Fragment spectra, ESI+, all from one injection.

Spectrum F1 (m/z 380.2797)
102.1283 100 C6H16N+
88.1129 35 C5H14N+
91.9293 14
90.9774 4
89.0603 3
60.0817 3
296.1877 3
201.1872 2
345.3027 2
59.0611 2
Call: Best ion formula, uncertain: C22H38NO4+. Observed at 1065 s.

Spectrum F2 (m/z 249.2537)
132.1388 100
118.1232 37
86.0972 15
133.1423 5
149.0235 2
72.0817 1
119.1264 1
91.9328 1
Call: By mass alone: 132.1388 C7H18NO+, 118.1232 C6H16NO+. Formula: undetermined. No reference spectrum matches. Observed at 1067 s.

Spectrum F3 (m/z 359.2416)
359.2409 100 C17H36NaO6+ precursor
341.3054 11
57.0709 10 C4H9+
71.0864 9 C5H11+
91.9287 7
95.0861 7 C7H11+
85.1017 5 C6H13+
91.9352 3
267.2698 2
123.1170 2 C9H15+
67.0550 2 C5H7+
81.0703 2 C6H9+
69.0706 2 C5H9+
97.1018 1 C7H13+
109.1016 1 C8H13+
83.0861 1 C6H11+
87.0450 1 C4H7O2+
192.2005 1
111.1175 1 C8H15+
90.9768 1
88.1128 1
53.0605 1
90.9009 1
Call: Ion C17H36NaO6+, likely [M+Na]+ of C17H36O6; structure open. Another ion of the same compound would help confirm this. Observed at 1069 s.

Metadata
Source: Homo sapiens
Acquired on: Q-Exactive
Preparation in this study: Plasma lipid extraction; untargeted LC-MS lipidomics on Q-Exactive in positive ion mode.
Clinical group: normal control
Material: plasma
Method: positive mode LC-MS, Q-Exactive
Data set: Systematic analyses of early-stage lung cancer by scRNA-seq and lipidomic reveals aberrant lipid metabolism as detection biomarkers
